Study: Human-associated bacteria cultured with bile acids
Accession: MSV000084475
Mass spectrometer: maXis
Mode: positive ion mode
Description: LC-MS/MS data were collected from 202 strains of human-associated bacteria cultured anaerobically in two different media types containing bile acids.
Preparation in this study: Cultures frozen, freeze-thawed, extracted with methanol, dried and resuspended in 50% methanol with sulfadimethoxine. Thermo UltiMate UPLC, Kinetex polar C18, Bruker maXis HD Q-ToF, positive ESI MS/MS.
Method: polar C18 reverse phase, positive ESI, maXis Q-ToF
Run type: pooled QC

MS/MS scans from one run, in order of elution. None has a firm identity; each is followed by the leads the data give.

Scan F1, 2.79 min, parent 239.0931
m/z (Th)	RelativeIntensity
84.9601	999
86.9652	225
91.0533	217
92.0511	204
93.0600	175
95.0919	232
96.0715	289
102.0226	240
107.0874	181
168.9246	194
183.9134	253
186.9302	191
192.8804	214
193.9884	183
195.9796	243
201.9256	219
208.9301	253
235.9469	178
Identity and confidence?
Low-mass fragments fit 91.0533 C7H7+. Often a marker: 91.0533 (benzyl or tropylium); isomers are possible.

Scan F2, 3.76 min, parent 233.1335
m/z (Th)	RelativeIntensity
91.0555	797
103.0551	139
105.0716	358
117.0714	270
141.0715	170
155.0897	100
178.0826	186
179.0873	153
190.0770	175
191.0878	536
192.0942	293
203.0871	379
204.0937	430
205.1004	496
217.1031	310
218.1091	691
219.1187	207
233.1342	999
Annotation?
Low-mass fragments fit 103.0551 C8H7+.

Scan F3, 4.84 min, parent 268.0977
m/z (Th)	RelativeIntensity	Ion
98.9859	14
136.0673	14
139.0625	17
152.9762	16
184.1124	336	C13H14N+
185.1157	52
196.1111	21	C14H14N+
197.1181	15
212.1085	273
213.1119	17
268.0980	999	precursor
Which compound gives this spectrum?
The ion is C16H14NO3+. A better scan would help confirm this. Estimated probability 0.91.
Structure candidates, most likely first: 30% Coumarin 343, O=C(O)c1cc2cc3c4c(c2oc1=O)CCCN4CCC3 as [M+H-H2O]+ | 4% Cc1cc2oc(=O)ccc2c2c3c([nH]c12)C(=O)CCC3 as [M+H]+ | 3% 8,9,10,11-tetrahydro-7H-pyrano[3,2-a]acridine-3,12-dione, O=c1ccc2c(ccc3[nH]c4c(c(=O)c32)CCCC4)o1 as [M+H]+ | 63% none of these

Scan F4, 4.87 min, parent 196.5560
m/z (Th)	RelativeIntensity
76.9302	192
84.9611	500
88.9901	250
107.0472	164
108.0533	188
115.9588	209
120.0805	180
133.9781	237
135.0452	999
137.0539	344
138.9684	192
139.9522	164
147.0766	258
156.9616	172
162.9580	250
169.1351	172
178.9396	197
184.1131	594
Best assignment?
Unknown.

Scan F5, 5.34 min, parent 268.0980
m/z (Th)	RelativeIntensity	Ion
184.1141	261
185.1170	24
212.1081	469	C14H14NO+
213.1117	78
240.1031	21	C15H14NO2+
268.0980	999	precursor
Best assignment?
Best ion formula, uncertain: C16H14NO3+. May be an in-source fragment. Estimated probability 0.52.

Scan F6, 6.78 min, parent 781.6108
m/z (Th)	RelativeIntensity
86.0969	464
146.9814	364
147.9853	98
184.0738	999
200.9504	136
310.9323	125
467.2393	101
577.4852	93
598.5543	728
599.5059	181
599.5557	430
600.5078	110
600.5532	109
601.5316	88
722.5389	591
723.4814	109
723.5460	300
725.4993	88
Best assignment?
Precursor loses C3H9N to 722.5389. Low-mass fragments fit 86.0969 C5H12N+.
